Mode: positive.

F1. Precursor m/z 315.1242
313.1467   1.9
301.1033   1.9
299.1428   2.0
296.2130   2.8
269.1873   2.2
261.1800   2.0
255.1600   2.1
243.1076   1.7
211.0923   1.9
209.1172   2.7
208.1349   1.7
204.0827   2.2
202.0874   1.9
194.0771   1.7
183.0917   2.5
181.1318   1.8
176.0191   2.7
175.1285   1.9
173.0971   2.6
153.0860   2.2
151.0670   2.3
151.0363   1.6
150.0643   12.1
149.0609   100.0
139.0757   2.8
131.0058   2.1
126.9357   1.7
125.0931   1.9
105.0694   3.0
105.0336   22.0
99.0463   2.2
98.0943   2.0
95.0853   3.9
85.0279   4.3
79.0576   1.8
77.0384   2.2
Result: [M+H]+ of C18H18O5, probably Diethylene glycol dibenzoate, O=C(OCCOCCOC(=O)c1ccccc1)c1ccccc1. Confidence 0.80. Retention time: 3.3 min.
Assigned peaks: 149.0609: C9H9O2+; 105.0336: C7H5O+ benzoyl; 85.0279: C4H5O2+
Candidates for C18H18O5 [M+H]+, with the chance of each: Diethylene glycol dibenzoate, O=C(OCCOCCOC(=O)c1ccccc1)c1ccccc1 80%; none of these 20%

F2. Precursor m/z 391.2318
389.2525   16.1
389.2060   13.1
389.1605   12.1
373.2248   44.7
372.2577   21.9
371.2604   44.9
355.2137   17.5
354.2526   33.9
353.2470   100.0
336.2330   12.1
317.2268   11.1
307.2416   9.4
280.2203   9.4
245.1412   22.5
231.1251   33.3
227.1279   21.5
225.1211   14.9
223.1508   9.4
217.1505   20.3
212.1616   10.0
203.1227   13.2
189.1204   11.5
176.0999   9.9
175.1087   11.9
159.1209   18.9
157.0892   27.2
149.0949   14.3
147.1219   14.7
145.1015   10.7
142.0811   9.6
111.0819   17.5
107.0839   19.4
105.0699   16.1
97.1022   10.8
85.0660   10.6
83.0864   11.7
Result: Best ion formula, uncertain: C19H35O8+. A better scan would help confirm this. Much of the strong signal is not assigned to this ion. Retention time: 3.3 min.

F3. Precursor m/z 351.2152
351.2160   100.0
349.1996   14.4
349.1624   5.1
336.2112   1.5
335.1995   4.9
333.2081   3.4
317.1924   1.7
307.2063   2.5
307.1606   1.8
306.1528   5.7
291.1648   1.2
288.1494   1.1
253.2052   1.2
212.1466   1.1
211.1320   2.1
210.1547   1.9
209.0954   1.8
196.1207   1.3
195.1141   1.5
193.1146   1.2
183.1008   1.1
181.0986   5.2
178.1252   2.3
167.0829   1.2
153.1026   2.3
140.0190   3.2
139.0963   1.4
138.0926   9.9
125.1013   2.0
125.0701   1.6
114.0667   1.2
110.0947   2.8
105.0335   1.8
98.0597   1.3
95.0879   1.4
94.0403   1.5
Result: Best ion formula, uncertain: C18H32NaO5+. A better scan would help confirm this. Retention time: 3.3 min.

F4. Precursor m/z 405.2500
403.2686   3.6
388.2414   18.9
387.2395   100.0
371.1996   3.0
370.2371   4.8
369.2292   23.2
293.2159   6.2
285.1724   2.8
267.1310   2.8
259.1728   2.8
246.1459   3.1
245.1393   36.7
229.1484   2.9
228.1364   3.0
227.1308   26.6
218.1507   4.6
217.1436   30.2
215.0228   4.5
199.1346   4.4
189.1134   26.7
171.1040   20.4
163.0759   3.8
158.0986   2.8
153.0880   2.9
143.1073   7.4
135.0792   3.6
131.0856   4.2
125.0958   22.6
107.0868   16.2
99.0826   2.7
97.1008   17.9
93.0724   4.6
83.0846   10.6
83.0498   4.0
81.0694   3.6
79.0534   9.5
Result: Best ion formula, uncertain: C20H37O8+. Retention time: 3.5 min.
Assigned peaks: 387.2395: C20H35O7+; 369.2292: C20H33O6+; 245.1393: C12H21O5+; 227.1308: C12H19O4+; 217.1436: C11H21O4+; 199.1346: C11H19O3+; 189.1134: C9H17O4+; 171.1040: C9H15O3+; 143.1073: C8H15O2+; 131.0856: C10H11+; 125.0958: C8H13O+; 107.0868: C8H11+; 97.1008: C7H13+; 83.0846: C6H11+; 83.0498: C5H7O+; 79.0534: C6H7+

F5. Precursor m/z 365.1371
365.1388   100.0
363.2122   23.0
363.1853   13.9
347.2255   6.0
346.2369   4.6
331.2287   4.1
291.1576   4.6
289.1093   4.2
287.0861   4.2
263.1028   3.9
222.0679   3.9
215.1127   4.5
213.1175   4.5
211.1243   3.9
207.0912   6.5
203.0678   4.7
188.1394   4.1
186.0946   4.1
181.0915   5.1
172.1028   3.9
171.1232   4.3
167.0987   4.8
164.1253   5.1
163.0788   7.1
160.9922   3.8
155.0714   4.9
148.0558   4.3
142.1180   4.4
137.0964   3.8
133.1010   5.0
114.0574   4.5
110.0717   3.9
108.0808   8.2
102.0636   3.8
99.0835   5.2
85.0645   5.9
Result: Best ion formula, uncertain: C20H22NaO5+. A better scan would help confirm this. Retention time: 3.4 min.

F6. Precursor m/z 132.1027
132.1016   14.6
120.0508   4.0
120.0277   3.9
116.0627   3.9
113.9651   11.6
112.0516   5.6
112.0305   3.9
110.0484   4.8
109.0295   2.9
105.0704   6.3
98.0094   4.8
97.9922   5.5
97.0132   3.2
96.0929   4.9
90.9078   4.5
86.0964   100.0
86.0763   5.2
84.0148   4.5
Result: C6H14NO2+; most likely C6H13NO2 as [M+H]+. No structure assigned. A better scan would help confirm this. Confidence 0.91. Retention time: 3.3 min.
Assigned peaks: 132.1016: C6H14NO2+ precursor; 86.0964: C5H12N+
Candidates for C6H13NO2 [M+H]+, with the chance of each: Leucine, CC(C)CC(N)C(=O)O 29%; none of these 71%

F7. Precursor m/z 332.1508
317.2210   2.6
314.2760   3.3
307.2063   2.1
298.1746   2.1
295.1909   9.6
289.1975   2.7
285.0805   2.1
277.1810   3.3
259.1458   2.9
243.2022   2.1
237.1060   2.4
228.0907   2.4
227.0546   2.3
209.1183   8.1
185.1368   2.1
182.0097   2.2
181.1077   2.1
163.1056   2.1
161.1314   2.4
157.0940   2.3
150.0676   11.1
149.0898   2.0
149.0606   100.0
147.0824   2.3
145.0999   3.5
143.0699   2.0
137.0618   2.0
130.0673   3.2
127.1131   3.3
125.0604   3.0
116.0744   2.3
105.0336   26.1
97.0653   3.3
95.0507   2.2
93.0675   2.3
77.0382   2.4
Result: [M+NH4]+ of C18H18O5, probably Diethylene glycol dibenzoate, O=C(OCCOCCOC(=O)c1ccccc1)c1ccccc1. Class: Benzene and substituted derivatives. Confidence 0.90. Retention time: 3.4 min.
Assigned peaks: 209.1183: C12H17O3+; 149.0606: C9H9O2+; 105.0336: C7H5O+ benzoyl
Candidates for C18H18O5 [M+NH4]+, with the chance of each: Diethylene glycol dibenzoate, O=C(OCCOCCOC(=O)c1ccccc1)c1ccccc1 90%; none of these 10%

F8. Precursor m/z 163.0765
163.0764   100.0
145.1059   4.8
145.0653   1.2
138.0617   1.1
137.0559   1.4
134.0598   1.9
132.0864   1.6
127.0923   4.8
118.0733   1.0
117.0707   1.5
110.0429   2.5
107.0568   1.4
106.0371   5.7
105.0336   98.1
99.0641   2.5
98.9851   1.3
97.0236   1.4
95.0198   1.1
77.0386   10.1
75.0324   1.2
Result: Composition C10H11O2+; not identified further. A better scan would help confirm this. Confidence 0.97. Retention time: 3.5 min.
Assigned peaks: 163.0764: C10H11O2+ precursor; 105.0336: C7H5O+; 77.0386: C6H5+
Candidates, with the chance of each: Benzoylacetone, CC(=O)CC(=O)c1ccccc1 as [M+H]+ 30%; 2-hydroxypropyl benzoate, CC(O)COC(=O)c1ccccc1 as [M+H-H2O]+ 5%; Allyl benzoate, C=CCOC(=O)c1ccccc1 as [M+H]+ 3%; none of these 62%

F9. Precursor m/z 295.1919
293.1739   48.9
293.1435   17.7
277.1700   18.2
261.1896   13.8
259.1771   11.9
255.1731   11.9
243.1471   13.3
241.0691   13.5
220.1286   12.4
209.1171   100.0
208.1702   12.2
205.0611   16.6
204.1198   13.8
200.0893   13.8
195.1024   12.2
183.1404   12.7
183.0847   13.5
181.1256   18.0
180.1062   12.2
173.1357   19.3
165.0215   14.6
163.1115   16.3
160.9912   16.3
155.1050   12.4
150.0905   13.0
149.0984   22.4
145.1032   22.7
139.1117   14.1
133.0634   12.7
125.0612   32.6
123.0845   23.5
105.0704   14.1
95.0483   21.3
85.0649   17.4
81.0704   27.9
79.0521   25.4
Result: Best ion formula, uncertain: C17H27O4+. Retention time: 3.4 min.

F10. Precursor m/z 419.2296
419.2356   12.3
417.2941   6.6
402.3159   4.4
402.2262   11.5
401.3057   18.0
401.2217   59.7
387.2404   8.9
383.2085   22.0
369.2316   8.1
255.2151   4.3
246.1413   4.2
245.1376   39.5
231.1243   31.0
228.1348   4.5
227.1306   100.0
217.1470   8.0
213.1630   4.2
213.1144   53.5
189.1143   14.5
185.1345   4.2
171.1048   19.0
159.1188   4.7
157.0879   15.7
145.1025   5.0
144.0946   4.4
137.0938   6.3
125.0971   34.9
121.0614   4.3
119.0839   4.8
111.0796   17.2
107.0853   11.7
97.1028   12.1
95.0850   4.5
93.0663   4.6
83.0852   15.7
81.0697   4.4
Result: Best ion formula, uncertain: C20H35O9+. Retention time: 3.5 min.
Assigned peaks: 401.2217: C20H33O8+; 383.2085: C20H31O7+; 245.1376: C12H21O5+; 231.1243: C11H19O5+; 227.1306: C12H19O4+; 213.1630: C16H21+; 213.1144: C11H17O4+; 189.1143: C9H17O4+; 185.1345: C14H17+; 159.1188: C12H15+; 157.0879: C8H13O3+; 145.1025: C11H13+; 125.0971: C8H13O+; 111.0796: C7H11O+; 107.0853: C8H11+; 97.1028: C7H13+; 95.0850: C7H11+; 83.0852: C6H11+; 81.0697: C6H9+

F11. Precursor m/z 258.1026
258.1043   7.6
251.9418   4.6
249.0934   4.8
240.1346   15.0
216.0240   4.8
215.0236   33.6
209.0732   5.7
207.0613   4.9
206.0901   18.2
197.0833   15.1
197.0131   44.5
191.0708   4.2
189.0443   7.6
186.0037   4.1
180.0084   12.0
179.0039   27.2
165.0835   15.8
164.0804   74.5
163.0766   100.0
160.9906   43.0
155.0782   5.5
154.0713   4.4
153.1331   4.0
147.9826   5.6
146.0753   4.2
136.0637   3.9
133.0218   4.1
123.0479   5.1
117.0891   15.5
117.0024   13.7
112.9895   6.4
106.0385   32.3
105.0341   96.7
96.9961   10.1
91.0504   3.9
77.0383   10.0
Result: Likely calcium adduct ion: CaC10H20NO4+. Confidence 0.52. Retention time: 3.6 min.

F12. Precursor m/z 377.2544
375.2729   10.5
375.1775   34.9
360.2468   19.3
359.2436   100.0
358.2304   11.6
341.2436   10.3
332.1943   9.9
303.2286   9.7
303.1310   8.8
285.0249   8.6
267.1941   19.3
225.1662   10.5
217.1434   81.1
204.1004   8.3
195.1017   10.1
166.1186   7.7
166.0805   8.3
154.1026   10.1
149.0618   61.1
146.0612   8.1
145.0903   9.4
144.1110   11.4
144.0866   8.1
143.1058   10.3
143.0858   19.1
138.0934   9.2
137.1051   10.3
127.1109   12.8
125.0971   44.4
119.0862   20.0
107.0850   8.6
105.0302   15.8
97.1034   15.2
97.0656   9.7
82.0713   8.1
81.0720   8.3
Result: Best ion formula, uncertain: C19H37O7+. A better scan would help confirm this. Confidence 0.80. Retention time: 3.4 min.
Assigned peaks: 359.2436: C19H35O6+; 217.1434: C11H21O4+; 195.1017: C11H15O3+; 149.0618: C9H9O2+; 143.1058: C8H15O2+; 143.0858: C11H11+; 127.1109: C8H15O+; 125.0971: C8H13O+; 119.0862: C9H11+; 107.0850: C8H11+; 97.0656: C6H9O+

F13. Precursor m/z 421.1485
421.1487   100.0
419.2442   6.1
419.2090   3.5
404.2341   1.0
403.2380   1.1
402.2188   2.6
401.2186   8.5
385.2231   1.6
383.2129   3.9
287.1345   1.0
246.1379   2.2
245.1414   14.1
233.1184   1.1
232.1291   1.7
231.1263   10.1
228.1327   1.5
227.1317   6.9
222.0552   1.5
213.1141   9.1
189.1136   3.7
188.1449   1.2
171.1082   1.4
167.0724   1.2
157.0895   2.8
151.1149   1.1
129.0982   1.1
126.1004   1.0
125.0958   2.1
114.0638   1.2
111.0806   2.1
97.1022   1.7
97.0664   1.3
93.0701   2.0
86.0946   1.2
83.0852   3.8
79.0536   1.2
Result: Composition C19H26NaO9+; not identified further. This ion alone may not settle the call. Retention time: 3.4 min.

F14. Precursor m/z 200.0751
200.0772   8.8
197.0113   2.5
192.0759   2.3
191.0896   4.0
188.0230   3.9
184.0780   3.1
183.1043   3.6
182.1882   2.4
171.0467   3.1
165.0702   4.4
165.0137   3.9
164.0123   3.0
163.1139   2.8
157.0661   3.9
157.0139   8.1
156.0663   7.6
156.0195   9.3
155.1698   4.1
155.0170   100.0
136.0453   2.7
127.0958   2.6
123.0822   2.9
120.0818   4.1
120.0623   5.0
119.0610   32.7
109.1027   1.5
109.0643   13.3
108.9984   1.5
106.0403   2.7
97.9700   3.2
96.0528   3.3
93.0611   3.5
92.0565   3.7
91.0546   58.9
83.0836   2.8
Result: Composition C9H14NO2S+; not identified further. A better scan would help confirm this. Confidence 0.98. Retention time: 3.4 min.
Assigned peaks: 200.0772: C9H14NO2S+ precursor; 155.0170: C7H7O2S+; 120.0818: C8H10N+; 109.0643: C7H9O+; 91.0546: C7H7+

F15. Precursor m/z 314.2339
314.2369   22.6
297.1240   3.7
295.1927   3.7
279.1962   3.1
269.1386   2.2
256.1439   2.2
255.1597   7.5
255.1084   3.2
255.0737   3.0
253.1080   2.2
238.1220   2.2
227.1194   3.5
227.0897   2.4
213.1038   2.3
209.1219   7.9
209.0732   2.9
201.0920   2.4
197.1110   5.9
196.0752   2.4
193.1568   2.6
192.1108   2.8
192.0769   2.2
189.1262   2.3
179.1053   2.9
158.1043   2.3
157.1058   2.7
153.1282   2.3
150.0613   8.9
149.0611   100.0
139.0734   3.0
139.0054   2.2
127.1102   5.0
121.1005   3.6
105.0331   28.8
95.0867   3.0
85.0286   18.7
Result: Composition C17H32NO4+; not identified further. A better scan would help confirm this. Confidence 0.97. Retention time: 3.4 min.
Assigned peaks: 314.2369: C17H32NO4+ precursor; 255.1597: C14H23O4+; 149.0611: C9H9O2+; 105.0331: C7H5O+; 85.0286: C4H5O2+

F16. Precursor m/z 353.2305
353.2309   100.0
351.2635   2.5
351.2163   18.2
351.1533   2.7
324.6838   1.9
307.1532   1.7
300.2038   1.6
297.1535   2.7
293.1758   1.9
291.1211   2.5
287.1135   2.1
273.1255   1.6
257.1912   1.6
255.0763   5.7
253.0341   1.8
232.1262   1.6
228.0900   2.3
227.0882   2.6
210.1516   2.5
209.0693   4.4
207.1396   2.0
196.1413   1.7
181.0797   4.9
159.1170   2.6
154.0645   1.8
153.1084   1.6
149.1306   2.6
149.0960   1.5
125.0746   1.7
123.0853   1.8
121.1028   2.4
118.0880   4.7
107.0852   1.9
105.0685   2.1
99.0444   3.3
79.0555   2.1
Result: Best ion formula, uncertain: C20H33O5+. The call may need more than this one scan. Retention time: 3.5 min.

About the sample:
Source: Homo sapiens
Instrument: maXis
Study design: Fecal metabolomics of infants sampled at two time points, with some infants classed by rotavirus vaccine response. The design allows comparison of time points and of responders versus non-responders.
Extract: ethanol extraction
Clinical group: rotavirus vaccine non-responder
Material: stool
Recent antibiotic use: <1 month
Title: CMI - UVA Fecal Metabolomics 10.11.2018
